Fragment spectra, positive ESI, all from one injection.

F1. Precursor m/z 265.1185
strong (>30%): 265.119 [C13H17N2O4+ precursor]
medium (5-30%): 247.109 219.113 [C12H15N2O2+ loss of CH2O2]
weak (<5%): 237.125 248.090 205.123 107.086 [C8H11+ loss of C5H6N2O4] 99.044 [C5H7O2+ loss of C8H10N2O2] 247.135 229.097 [C13H13N2O2+ loss of 2 H2O] 123.080 [C8H11O+ loss of C5H6N2O3] 191.118 [C11H15N2O+ loss of C2H2O3] 247.071 174.116 [C11H14N2+•] 220.097 [C12H14NO3+ loss of CH3NO] 161.096 [C11H13O+ loss of C2H4N2O3] 187.112 219.138 109.065 [C7H9O+ loss of C6H8N2O3] 119.086 [C9H11+ loss of C4H6N2O4] 173.108 [C11H13N2+ loss of C2H4O4] 203.119 [C12H15N2O+ loss of CH2O3] 202.087 [C12H12NO2+ loss of CH5NO2] 93.070 [C7H9+ loss of C6H8N2O4] 205.099 149.096 [C10H13O+ loss of C3H4N2O3] 125.060 [C7H9O2+ loss of C6H8N2O2] 163.075 [C10H11O2+ loss of C3H6N2O2]
Annotation: Ion formula C13H17N2O4+; adduct and structure open. RT 94 s.

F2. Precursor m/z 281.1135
strong (>30%): 281.114 [C13H17N2O5+ precursor] 263.103 [C13H15N2O4+ loss of H2O]
medium (5-30%): 263.138 235.110 264.085 264.125 245.128 219.113 [C12H15N2O2+ loss of CH2O3] 236.093 218.082 245.091 217.123 175.075 [C11H11O2+ loss of C2H6N2O3] 175.112 [C12H15O+ loss of CH2N2O4] 161.096 [C11H13O+ loss of C2H4N2O4] 192.102 [C11H14NO2+ loss of C2H3NO3] 105.070 [C8H9+ loss of C5H8N2O5] 99.044 [C5H7O2+ loss of C8H10N2O3]
weak (<5%): 203.107 246.076 [C13H12NO4+ loss of H2O + NH3] 147.080 [C10H11O+ loss of C3H6N2O4] 134.096 [C9H12N+ loss of C4H5NO5] 97.065 [C6H9O+ loss of C7H8N2O4] 263.067 218.119 178.086 [C10H12NO2+ loss of C3H5NO3] 110.060 [C6H8NO+ loss of C7H9NO4] 157.101 [C12H13+ loss of CH4N2O5]
Annotation: Best ion formula, uncertain: C13H17N2O5+. A better scan would help confirm this. RT 94 s.

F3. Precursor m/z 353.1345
strong (>30%): 353.135 [C16H21N2O7+ precursor] 335.124 [C16H19N2O6+ loss of H2O]
medium (5-30%): 336.114 317.113 [C16H17N2O5+ loss of 2 H2O] 335.087 307.129 [C15H19N2O5+ loss of CH2O2] 289.117 291.135 [C15H19N2O4+ loss of CH2O3] 293.114 [C14H17N2O5+ loss of C2H4O2] 335.159 307.092 318.100 246.113 [C14H16NO3+ loss of C2H5NO4] 261.088 [C13H13N2O4+ loss of C3H8O3] 109.065 [C7H9O+] 105.070 [C8H9+] 336.151 291.098 [C14H15N2O5+ loss of C2H6O2] 275.104 [C14H15N2O4+ loss of C2H6O3] 336.075 289.082 [C14H13N2O5+ loss of C2H8O2] 202.086 [C12H12NO2+ loss of C4H9NO5]
weak (<5%): 230.081 [C13H12NO3+ loss of C3H9NO4] 290.101 317.148 308.117 147.080 [C10H11O+] 244.096
Annotation: Best ion formula, uncertain: C16H21N2O7+. RT 89 s.

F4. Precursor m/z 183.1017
strong (>30%): 113.964 165.091 [C10H13O2+ loss of H2O] 123.081 [C8H11O+ loss of C2H4O2] 125.060 [C7H9O2+ loss of C3H6O] 137.096 [C9H13O+ loss of CH2O2] 131.974 95.086 [C7H11+ loss of C3H4O3] 99.044 [C5H7O2+ loss of C5H8O]
medium (5-30%): 93.070 [C7H9+ loss of C3H6O3] 97.065 [C6H9O+ loss of C4H6O2] 183.101 [C10H15O3+ precursor] 159.969 119.086 [C9H11+ loss of CH2O2 + H2O] 124.076 147.081 [C10H11O+ loss of 2 H2O] 141.959 155.107 [C9H15O2+ loss of CO] 109.101 [C8H13+ loss of C2H2O3] 137.060 [C8H9O2+ loss of C2H6O] 81.070 [C6H9+ loss of C4H6O3] 95.049 [C6H7O+ loss of C4H8O2] 165.054 141.066 109.065 [C7H9O+ loss of C3H6O2] 90.948 105.070 [C8H9+ loss of C2H6O3] 127.076 [C7H11O2+ loss of C3H4O] 123.044 [C7H7O2+ loss of C3H8O]
Annotation: C10H15O3+; most likely C10H14O3 as [M+H]+. No structure assigned. RT 86 s.

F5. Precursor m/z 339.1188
strong (>30%): 339.119 [C15H19N2O7+ precursor] 321.108 [C15H17N2O6+ loss of H2O] 321.146
medium (5-30%): 322.094 293.112 303.097 [C15H15N2O5+ loss of 2 H2O] 275.102 [C14H15N2O4+ loss of CH2O2 + H2O] 322.135 277.120 304.082 [C15H14NO6+ loss of H2O + NH3] 232.097 [C13H14NO3+ loss of C2H5NO4] 276.088 [C14H14NO5+ loss of CH5NO2] 110.060 [C6H8NO+] 168.066 [C8H10NO3+ loss of C7H9NO4] 294.141 303.132 250.109 260.092 [C14H14NO4+ loss of CH5NO3] 138.055 [C7H8NO2+] 248.092 [C13H14NO4+ loss of C2H5NO3] 294.098 [C14H16NO6+ loss of CH3NO] 278.102 [C14H16NO5+ loss of CH3NO2] 258.076 [C14H12NO4+ loss of CH7NO3] 249.087 [C12H13N2O4+ loss of C3H6O3] 247.107 [C13H15N2O3+ loss of C2H4O4] 124.076 [C7H10NO+] 259.107 [C14H15N2O3+ loss of CH4O4] 188.108 [C12H14NO+ loss of C3H5NO6]
Annotation: C15H19N2O7+; most likely C15H18N2O7 as [M+H]+. No structure assigned. RT 88 s.

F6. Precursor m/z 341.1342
strong (>30%): 341.136 [C15H21N2O7+ precursor] 323.125 [C15H19N2O6+ loss of H2O] 324.113
medium (5-30%): 111.044 [C6H7O2+] 323.088 305.113 [C15H17N2O5+ loss of 2 H2O] 278.106 295.130 [C14H19N2O5+ loss of CH2O2] 306.098 [C15H16NO6+ loss of H2O + NH3] 277.119 [C14H17N2O4+ loss of CH2O2 + H2O] 260.094 296.117 277.082 [C13H13N2O5+ loss of C2H8O2] 295.093 [C13H15N2O6+ loss of C2H6O] 251.103 [C12H15N2O4+ loss of C3H6O3] 279.101 234.078 218.082 [C12H12NO3+ loss of C3H9NO4] 232.098 [C13H14NO3+ loss of C2H7NO4] 279.131 234.113 [C13H16NO3+ loss of C2H5NO4] 281.113 [C13H17N2O5+ loss of C2H4O2] 206.082 109.065 [C7H9O+] 323.161 154.050 [C7H8NO3+ loss of C8H13NO4] 324.072 262.108 [C14H16NO4+ loss of CH5NO3]
Annotation: C15H21N2O7+; most likely C15H20N2O7 as [M+H]+. No structure assigned. Likely class: Carboxylic acids and derivatives. RT 80 s.

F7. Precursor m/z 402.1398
strong (>30%): 367.104 349.092 [C17H17O8+ loss of 2 H2O + NH3] 385.118 321.098 [C16H17O7+ loss of CH7NO3] 339.110 367.066 303.087 [C16H15O6+ loss of CH9NO4] 349.130
medium (5-30%): 257.080 [C15H13O4+ loss of C2H11NO6] 331.119 321.060 [C15H13O8+ loss of C2H11NO2] 259.097 [C15H15O4+ loss of C2H9NO6] 275.091 [C15H15O5+ loss of C2H9NO5] 303.123 331.083 285.077 [C16H13O5+ loss of CH11NO5] 293.102 [C15H17O6+ loss of C2H7NO4] 339.072 [C15H15O9+ loss of C2H9NO] 385.077 187.076 [C12H11O2+] 229.087 [C14H13O3+ loss of C3H11NO7] 367.140 243.066 [C14H11O4+ loss of C3H13NO6] 285.111 257.116 215.070 [C13H11O3+ loss of C4H13NO7] 357.128 213.092 [C14H13O2+ loss of C3H11NO8]
Annotation: C17H24NO10+; most likely C17H20O10 as [M+NH4]+. No structure assigned. RT 87 s.

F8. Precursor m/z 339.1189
strong (>30%): 339.119 [C15H19N2O7+ precursor] 321.108 [C15H17N2O6+ loss of H2O] 321.145
medium (5-30%): 275.103 [C14H15N2O4+ loss of CH2O2 + H2O] 293.113 [C14H17N2O5+ loss of CH2O2] 322.093 [C15H16NO7+ loss of NH3] 232.096 303.096 277.118 [C14H17N2O4+ loss of CH2O3] 322.137 303.132 276.087 [C14H14NO5+ loss of CH5NO2] 294.139 304.121 187.076 [C12H11O2+ loss of C3H8N2O5] 294.099 304.083 189.090 321.070 177.090 259.111 147.080 [C10H11O+ loss of C5H8N2O6] 231.114 248.093 [C13H14NO4+ loss of C2H5NO3] 249.123 [C13H17N2O3+ loss of C2H2O4] 149.096 [C10H13O+ loss of C5H6N2O6] 218.081 [C12H12NO3+ loss of C3H7NO4] 187.112 [C13H15O+ loss of C2H4N2O6]
Annotation: C15H19N2O7+; most likely C15H18N2O7 as [M+H]+. No structure assigned. RT 93 s.

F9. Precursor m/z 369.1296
strong (>30%): 369.130 [C16H21N2O8+ precursor] 351.119 [C16H19N2O7+ loss of H2O] 352.103 [C16H18NO8+ loss of NH3] 333.107
medium (5-30%): 305.111 [C12H19NO8+•] 323.125 334.093 [C16H16NO7+ loss of H2O + NH3] 306.103 351.083 291.098 [C14H15N2O5+ loss of C2H6O3] 262.110 334.135 352.145 323.088 [C14H15N2O7+ loss of C2H6O] 307.130 [C15H19N2O5+ loss of CH2O3] 287.099 [C12H17NO7+•] 309.108 [C14H17N2O6+ loss of C2H4O2] 324.108 [C15H18NO7+ loss of CH3NO] 351.154 201.092 [C13H13O2+ loss of C3H8N2O6] 279.135 [C14H19N2O4+ loss of C2H2O4] 263.102 [C13H15N2O4+ loss of C3H6O4] 333.145 324.159 236.093 [C12H14NO4+ loss of C4H7NO4] 179.069 [C10H11O3+ loss of C6H10N2O5] 248.093 [C13H14NO4+ loss of C3H7NO4] 260.093
Annotation: C16H21N2O8+; most likely C16H20N2O8 as [M+H]+. No structure assigned. A better scan would help confirm this. RT 84 s.

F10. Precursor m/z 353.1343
strong (>30%): 353.135 [C16H21N2O7+ precursor] 335.124 [C16H19N2O6+ loss of H2O]
medium (5-30%): 336.115 335.087 317.113 [C16H17N2O5+ loss of 2 H2O] 307.129 [C15H19N2O5+ loss of CH2O2] 289.116 [C12H19NO7+•] 290.103 [C15H16NO5+ loss of CH5NO2] 291.135 [C15H19N2O4+ loss of CH2O3] 293.112 307.091 308.115 336.152 147.081 [C10H11O+] 123.080 [C8H11O+] 272.091 232.097 [C13H14NO3+ loss of C3H7NO4] 318.100 273.125 136.076 [C8H10NO+] 246.113 [C14H16NO3+ loss of C2H5NO4] 309.145 [C15H21N2O5+ loss of CO2] 317.078 218.082 [C12H12NO3+ loss of C4H9NO4] 335.155 143.086 [C11H11+] 187.076 [C12H11O2+ loss of C4H10N2O5] 110.060 [C6H8NO+]
Annotation: Best ion formula, uncertain: C16H21N2O7+. RT 95 s.

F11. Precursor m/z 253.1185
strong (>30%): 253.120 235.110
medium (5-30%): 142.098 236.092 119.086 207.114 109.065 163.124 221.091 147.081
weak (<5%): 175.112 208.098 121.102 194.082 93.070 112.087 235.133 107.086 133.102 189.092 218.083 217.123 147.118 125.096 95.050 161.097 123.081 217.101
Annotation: Best ion formula, uncertain: C12H17N2O4+. A better scan would help confirm this. RT 87 s.

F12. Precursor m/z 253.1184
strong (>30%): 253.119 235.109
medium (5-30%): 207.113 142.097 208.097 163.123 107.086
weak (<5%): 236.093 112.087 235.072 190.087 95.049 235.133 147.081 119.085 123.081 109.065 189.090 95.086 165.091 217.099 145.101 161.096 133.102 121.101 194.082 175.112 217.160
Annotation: Ion formula C12H17N2O4+; adduct and structure open. RT 92 s.

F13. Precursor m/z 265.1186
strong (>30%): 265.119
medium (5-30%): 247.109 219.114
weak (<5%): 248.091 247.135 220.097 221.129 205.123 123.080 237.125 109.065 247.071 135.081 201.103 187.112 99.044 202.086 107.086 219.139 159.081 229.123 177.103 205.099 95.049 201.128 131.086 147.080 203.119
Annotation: Ion formula C13H17N2O4+; adduct and structure open. RT 88 s.

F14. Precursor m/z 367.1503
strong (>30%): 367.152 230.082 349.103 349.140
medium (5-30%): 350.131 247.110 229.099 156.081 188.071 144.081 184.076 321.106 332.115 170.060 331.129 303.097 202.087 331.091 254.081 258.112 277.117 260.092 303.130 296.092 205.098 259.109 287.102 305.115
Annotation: Losses from the precursor: H2O to 349.140, 2 H2O to 331.129, C6H10O5 to 205.098. Fragments with one fitting formula: 156.081 C11H10N+, 144.081 C10H10N+. RT 85 s.

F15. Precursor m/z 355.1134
strong (>30%): 337.102 [C15H17N2O7+ loss of H2O] 355.113 [C15H19N2O8+ precursor] 337.141 338.130 309.109 [C14H17N2O6+ loss of CH2O2] 338.082
medium (5-30%): 319.092 [C15H15N2O6+ loss of 2 H2O] 291.096 [C11H17NO8+•] 320.118 293.113 [C14H17N2O5+ loss of CH2O3] 319.127 220.097 [C12H14NO3+ loss of C3H5NO5] 281.113 [C13H17N2O5+ loss of C2H2O3] 168.066 [C8H10NO3+ loss of C7H9NO5] 292.082 [C14H14NO6+ loss of CH5NO2] 320.079 291.132 295.093 [C13H15N2O6+ loss of C2H4O2] 310.135 309.142 275.102 [C14H15N2O4+ loss of CH4O4] 110.060 [C6H8NO+] 152.071 [C8H10NO2+] 248.093 [C13H14NO4+ loss of C2H5NO4] 293.149 159.081 [C11H11O+ loss of C4H8N2O7] 206.082 175.075 [C11H11O2+ loss of C4H8N2O6]
Annotation: C15H19N2O8+; most likely C15H18N2O8 as [M+H]+. No structure assigned. RT 86 s.

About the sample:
Source given for the study: environmental samples
Mass spectrometer: Q Exactive
Study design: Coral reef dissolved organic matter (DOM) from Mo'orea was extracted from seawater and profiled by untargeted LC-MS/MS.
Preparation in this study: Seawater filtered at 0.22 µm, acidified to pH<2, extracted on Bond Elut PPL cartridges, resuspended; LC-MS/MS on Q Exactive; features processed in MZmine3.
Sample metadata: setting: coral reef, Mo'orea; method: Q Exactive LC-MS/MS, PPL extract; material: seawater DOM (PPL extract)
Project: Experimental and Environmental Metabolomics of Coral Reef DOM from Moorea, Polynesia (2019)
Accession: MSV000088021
